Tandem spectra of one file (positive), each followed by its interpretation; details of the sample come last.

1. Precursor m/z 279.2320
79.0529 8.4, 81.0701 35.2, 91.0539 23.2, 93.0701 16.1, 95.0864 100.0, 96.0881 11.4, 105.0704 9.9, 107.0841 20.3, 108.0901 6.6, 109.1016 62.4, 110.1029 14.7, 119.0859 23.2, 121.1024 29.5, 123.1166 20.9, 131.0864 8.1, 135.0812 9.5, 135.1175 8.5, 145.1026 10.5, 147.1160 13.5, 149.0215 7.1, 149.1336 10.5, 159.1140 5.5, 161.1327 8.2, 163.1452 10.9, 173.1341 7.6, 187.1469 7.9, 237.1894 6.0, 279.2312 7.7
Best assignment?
Probably FA 18:3, C18H30O2, as [M+H]+. (p = 0.80). It comes off at 462 s.
Peak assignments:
- 279.2312 = C18H31O2+ (precursor)
- 161.1327 = C12H17+
- 147.1160 = C11H15+
- 135.1175 = C10H15+
- 135.0812 = C9H11O+
- 131.0864 = C10H11+
- 123.1166 = C9H15+
- 119.0859 = C9H11+
- 109.1016 = C8H13+
- 105.0704 = C8H9+
- 95.0864 = C7H11+
- 93.0701 = C7H9+
- 91.0539 = C7H7+
- 81.0701 = C6H9+

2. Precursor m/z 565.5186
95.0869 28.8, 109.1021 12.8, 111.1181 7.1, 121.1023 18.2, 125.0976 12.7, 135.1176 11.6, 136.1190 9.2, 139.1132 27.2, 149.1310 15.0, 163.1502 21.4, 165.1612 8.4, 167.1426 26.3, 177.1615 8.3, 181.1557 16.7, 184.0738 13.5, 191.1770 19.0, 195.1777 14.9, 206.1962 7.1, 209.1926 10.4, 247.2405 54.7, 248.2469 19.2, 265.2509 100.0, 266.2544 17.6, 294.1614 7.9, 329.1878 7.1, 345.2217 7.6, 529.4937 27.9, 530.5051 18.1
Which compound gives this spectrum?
Ion formula C36H69O4+; adduct and structure open. This scan alone may not settle the call. It comes off at 513 s.

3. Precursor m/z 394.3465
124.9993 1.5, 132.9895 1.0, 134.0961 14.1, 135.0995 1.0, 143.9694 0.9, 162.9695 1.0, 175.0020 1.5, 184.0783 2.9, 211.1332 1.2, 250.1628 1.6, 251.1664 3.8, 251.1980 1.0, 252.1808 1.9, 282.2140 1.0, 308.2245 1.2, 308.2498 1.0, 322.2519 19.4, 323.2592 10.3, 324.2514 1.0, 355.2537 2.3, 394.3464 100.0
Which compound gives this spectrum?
[M+H]+ of C28H43N; probably DODPA, CC(C)(C)CC(C)(C)c1ccc(Nc2ccc(C(C)(C)CC(C)(C)C)cc2)cc1 or a near isomer. This scan alone may not settle the call. (p = 0.76). It comes off at 593 s.
Peak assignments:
- 394.3464 = C28H44N+ (precursor)
- 323.2592 = C23H33N+•
- 322.2519 = C23H32N+ (C5H12 lost)
- 134.0961 = C9H12N+
Structure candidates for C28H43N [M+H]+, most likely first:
- 0.43 DODPA, CC(C)(C)CC(C)(C)c1ccc(Nc2ccc(C(C)(C)CC(C)(C)C)cc2)cc1
- 0.12 CCCCCC(C)(C)c1ccc(Nc2ccc(C(C)(C)CCCCC)cc2)cc1
- 0.04 CCC(C)(C)C(C)(C)c1ccc(Nc2ccc(C(C)(C)C(C)(C)CC)cc2)cc1
- 0.03 CCCC(C)C(C)(C)c1ccc(Nc2ccc(C(C)(C)C(C)CCC)cc2)cc1
- 0.38 not listed

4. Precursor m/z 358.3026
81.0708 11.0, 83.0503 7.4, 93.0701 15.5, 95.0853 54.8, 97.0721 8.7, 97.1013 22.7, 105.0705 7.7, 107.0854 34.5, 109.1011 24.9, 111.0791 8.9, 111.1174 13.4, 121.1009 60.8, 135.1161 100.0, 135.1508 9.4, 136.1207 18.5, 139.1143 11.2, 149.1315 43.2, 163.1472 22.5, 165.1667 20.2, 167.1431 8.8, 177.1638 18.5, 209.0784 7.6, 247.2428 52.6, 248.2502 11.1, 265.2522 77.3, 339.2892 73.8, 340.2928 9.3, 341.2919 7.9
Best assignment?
Probably MG 18:1, C21H40O4, as [M+H]+. What was isolated is the M+1 isotope of that ion. (p = 0.82). It comes off at 481 s.

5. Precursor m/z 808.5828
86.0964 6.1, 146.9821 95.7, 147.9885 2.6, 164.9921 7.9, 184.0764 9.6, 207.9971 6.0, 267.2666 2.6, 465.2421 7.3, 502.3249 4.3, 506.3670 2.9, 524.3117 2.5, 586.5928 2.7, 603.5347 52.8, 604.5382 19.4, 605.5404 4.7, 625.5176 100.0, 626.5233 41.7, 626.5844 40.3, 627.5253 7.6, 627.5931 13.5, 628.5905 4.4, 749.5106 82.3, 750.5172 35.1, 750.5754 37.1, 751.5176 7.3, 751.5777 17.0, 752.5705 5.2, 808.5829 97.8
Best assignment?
Ion formula probably C46H83NO8P+. (p = 0.74). It comes off at 513 s.
Peak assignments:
- 808.5829 = C46H83NO8P+ (precursor)
- 750.5172 = C43H75O8P+•
- 749.5106 = C43H74O8P+ (C3H9N lost)
- 627.5931 = C39H79O5+
- 603.5347 = C39H71O4+
- 465.2421 = C25H38O6P+
- 184.0764 = C12H10NO+
- 86.0964 = C5H12N+

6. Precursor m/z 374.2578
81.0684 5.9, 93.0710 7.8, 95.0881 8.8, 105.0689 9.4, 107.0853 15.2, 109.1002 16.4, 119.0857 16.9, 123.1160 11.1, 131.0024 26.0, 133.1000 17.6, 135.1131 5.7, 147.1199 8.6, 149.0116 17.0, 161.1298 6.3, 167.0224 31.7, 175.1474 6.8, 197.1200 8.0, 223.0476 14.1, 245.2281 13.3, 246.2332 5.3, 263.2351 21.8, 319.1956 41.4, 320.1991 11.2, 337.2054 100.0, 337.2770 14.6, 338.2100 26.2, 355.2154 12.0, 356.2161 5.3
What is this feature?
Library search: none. No formula scored well. Fragments with one fitting formula: 135.1131 C5H15N2O2+, 123.1160 C9H15+, 119.0857 C9H11+, 107.0853 C8H11+. It comes off at 459 s.

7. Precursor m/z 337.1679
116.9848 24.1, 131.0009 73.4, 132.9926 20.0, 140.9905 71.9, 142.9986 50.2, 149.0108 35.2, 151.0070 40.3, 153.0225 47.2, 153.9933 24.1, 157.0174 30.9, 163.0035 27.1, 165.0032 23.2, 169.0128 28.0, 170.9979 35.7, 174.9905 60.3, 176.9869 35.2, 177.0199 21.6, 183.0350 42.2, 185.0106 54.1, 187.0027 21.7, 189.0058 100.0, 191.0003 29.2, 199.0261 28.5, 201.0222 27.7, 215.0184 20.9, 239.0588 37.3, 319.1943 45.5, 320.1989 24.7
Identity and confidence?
Reads as metal adduct ion. This scan alone may not settle the call. (p = 0.58). It comes off at 491 s.

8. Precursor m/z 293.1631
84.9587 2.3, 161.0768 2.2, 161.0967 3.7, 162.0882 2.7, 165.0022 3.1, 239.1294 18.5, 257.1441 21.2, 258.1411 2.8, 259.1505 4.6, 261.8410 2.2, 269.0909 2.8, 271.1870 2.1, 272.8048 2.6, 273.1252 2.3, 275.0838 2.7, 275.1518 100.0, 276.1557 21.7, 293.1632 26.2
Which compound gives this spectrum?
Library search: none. Formula candidates: C17H22N2NaO+ (score 0.14, explains 40%). Neutral losses: H2O to 275.1518. It comes off at 422 s.

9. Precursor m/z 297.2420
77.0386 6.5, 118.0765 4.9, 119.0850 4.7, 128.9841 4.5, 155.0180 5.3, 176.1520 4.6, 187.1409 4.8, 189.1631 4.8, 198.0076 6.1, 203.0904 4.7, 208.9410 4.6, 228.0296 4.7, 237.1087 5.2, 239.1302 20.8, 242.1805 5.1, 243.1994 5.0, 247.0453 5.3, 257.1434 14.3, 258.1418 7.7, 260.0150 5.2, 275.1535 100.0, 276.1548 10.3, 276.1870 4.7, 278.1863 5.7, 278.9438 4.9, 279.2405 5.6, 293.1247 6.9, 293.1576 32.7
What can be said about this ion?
Ion formula probably C18H33O3+. This scan alone may not settle the call. Much of the strong signal is not assigned to this ion. It comes off at 424 s.

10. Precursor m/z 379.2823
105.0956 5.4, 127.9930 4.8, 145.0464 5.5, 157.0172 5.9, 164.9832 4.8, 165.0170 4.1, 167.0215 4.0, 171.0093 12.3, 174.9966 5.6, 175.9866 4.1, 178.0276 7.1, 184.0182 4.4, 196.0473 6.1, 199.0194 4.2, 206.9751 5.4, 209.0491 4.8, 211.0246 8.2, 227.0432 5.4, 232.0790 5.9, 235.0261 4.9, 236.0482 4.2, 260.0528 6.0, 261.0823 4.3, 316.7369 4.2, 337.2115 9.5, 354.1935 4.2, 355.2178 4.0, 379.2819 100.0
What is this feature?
Ion formula C21H40NaO4+; adduct and structure open. Another ion of the same compound would help confirm this. It comes off at 488 s.

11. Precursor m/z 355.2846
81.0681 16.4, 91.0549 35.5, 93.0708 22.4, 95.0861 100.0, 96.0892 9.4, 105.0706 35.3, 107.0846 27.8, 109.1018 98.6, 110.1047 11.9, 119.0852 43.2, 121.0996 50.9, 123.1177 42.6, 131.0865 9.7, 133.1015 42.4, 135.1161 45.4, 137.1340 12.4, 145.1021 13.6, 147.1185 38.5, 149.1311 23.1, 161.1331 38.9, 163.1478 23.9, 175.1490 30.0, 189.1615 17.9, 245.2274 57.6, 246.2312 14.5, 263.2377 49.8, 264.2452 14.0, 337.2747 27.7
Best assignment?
C21H39O4+; most likely C21H38O4 as [M+H]+. No structure assigned. (p = 0.92). It comes off at 454 s.
Peak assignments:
- 337.2747 = C21H37O3+ (H2O lost)
- 263.2377 = C18H31O+ (C3H8O3 lost)
- 245.2274 = C18H29+
- 175.1490 = C13H19+
- 163.1478 = C12H19+
- 161.1331 = C12H17+
- 145.1021 = C11H13+
- 135.1161 = C10H15+
- 133.1015 = C10H13+
- 131.0865 = C10H11+
- 123.1177 = C9H15+
- 119.0852 = C9H11+
- 109.1018 = C8H13+
- 107.0846 = C8H11+
- 105.0706 = C8H9+
- 95.0861 = C7H11+
- 93.0708 = C7H9+
- 91.0549 = C7H7+

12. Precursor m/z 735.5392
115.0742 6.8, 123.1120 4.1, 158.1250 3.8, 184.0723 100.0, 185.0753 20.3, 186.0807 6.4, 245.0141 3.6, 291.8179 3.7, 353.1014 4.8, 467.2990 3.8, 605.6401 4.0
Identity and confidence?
Ion formula probably C42H76N2O6P+. This scan alone may not settle the call. It comes off at 565 s.

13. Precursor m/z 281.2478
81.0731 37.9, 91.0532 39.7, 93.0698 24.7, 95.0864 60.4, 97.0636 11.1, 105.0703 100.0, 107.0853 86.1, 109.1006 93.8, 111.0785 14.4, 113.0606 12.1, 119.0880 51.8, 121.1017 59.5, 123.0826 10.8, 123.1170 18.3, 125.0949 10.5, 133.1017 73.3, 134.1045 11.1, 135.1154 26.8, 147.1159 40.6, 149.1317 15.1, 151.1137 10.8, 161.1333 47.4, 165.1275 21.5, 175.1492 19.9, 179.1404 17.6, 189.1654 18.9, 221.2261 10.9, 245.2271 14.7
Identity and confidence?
C18H33O2+; most likely C18H32O2 as [M+H]+. No structure assigned. (p = 0.80). It comes off at 485 s.
Peak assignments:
- 245.2271 = C18H29+ (2 H2O lost)
- 221.2261 = C16H29+ (C2H4O2 lost)
- 165.1275 = C11H17O+
- 149.1317 = C11H17+
- 147.1159 = C11H15+
- 133.1017 = C10H13+
- 123.1170 = C9H15+
- 121.1017 = C9H13+
- 113.0606 = C6H9O2+
- 109.1006 = C8H13+
- 107.0853 = C8H11+
- 105.0703 = C8H9+
- 95.0864 = C7H11+
- 93.0698 = C7H9+

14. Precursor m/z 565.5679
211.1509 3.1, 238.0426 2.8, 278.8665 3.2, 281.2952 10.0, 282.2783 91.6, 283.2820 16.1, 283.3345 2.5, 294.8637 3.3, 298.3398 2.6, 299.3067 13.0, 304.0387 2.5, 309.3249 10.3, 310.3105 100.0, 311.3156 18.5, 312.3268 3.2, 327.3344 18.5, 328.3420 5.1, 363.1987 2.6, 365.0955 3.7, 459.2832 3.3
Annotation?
[M+H]+ of C36H72N2O2; probably N-[2-(hexadecanoylamino)ethyl]octadecanamide, CCCCCCCCCCCCCCCCCC(=O)NCCNC(=O)CCCCCCCCCCCCCCC or a near isomer. (p = 0.73). It comes off at 590 s.
Peak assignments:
- 310.3105 = C20H40NO+
- 309.3249 = C20H41N2+
- 299.3067 = C18H39N2O+
- 282.2783 = C18H36NO+
- 281.2952 = C18H37N2+
Structure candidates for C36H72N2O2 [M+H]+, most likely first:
- 0.73 N-[2-(hexadecanoylamino)ethyl]octadecanamide, CCCCCCCCCCCCCCCCCC(=O)NCCNC(=O)CCCCCCCCCCCCCCC
- 0.27 not listed

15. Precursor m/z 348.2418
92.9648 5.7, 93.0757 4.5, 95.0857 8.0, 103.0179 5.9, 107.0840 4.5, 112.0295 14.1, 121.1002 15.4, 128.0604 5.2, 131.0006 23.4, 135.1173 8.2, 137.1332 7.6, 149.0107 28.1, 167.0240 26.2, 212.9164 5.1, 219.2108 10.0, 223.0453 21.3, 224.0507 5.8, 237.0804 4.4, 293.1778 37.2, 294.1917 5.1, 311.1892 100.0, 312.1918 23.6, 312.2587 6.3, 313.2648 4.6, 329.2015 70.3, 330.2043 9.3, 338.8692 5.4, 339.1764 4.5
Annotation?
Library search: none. No formula scored well. Fragments with one fitting formula: 137.1332 C10H17+, 135.1173 C10H15+, 95.0857 C7H11+. It comes off at 446 s.

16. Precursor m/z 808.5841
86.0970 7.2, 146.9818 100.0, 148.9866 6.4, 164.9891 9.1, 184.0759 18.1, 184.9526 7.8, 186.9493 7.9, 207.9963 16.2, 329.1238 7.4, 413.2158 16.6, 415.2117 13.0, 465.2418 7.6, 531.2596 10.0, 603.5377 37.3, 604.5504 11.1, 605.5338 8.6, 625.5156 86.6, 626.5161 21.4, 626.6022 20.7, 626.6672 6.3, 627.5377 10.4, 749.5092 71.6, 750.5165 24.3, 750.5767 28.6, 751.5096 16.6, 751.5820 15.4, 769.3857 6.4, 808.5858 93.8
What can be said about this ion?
Ion formula probably C46H83NO8P+. Likely class: Glycerophospholipids. (p = 0.74). It comes off at 492 s.
Peak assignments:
- 808.5858 = C46H83NO8P+ (precursor)
- 750.5767 = C44H81NO6P+ (C2H2O2 lost)
- 750.5165 = C43H75O8P+•
- 749.5092 = C43H74O8P+ (C3H9N lost)
- 625.5156 = C34H74O7P+
- 465.2418 = C25H38O6P+
- 184.0759 = C12H10NO+
- 86.0970 = C5H12N+

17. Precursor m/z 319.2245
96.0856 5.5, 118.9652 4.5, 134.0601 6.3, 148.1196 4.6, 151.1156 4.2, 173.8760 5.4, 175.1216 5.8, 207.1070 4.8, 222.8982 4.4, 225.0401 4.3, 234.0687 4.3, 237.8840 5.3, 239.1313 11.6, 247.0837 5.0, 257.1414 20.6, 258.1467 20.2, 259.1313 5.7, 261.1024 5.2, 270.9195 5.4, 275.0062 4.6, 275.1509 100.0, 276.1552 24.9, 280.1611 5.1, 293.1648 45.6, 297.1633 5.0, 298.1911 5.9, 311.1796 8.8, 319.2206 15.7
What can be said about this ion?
Ion formula C18H32NaO3+; adduct and structure open. Another ion of the same compound would help confirm this. Much of the strong signal is not assigned to this ion. It comes off at 420 s.

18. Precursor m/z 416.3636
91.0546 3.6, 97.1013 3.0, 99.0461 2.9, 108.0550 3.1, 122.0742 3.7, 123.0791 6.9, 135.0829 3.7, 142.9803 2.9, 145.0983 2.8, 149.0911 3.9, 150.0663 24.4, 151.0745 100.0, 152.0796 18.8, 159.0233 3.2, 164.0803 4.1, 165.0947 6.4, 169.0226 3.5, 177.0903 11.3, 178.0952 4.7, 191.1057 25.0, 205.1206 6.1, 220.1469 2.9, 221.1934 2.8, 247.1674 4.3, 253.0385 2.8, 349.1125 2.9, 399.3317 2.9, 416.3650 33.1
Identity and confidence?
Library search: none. Formula candidates: C26H46N3O+ (score 0.30, explains 65%). It comes off at 616 s.

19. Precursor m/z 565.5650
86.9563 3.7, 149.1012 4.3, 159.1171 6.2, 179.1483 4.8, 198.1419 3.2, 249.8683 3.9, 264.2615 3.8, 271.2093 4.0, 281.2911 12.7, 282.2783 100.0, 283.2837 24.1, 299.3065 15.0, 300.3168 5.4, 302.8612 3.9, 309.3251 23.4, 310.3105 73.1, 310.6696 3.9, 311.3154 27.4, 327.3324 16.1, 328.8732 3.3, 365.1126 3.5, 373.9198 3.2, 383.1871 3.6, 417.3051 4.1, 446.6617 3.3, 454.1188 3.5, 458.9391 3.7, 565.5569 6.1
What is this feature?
[M+H]+ of C36H72N2O2; probably N-[2-(hexadecanoylamino)ethyl]octadecanamide, CCCCCCCCCCCCCCCCCC(=O)NCCNC(=O)CCCCCCCCCCCCCCC or a near isomer. Likely class: Fatty Acyls. This scan alone may not settle the call. (p = 0.73). It comes off at 548 s.
Peak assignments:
- 310.3105 = C20H40NO+
- 309.3251 = C20H41N2+
- 299.3065 = C18H39N2O+
- 282.2783 = C18H36NO+
- 159.1171 = C12H15+
Structure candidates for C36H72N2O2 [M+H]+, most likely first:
- 0.73 N-[2-(hexadecanoylamino)ethyl]octadecanamide, CCCCCCCCCCCCCCCCCC(=O)NCCNC(=O)CCCCCCCCCCCCCCC
- 0.27 not listed

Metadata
Sample origin: Homo sapiens
MS platform: maXis
Extract: methanol-water (4:1)
Clinical group: healthy
Material: breast milk
Method: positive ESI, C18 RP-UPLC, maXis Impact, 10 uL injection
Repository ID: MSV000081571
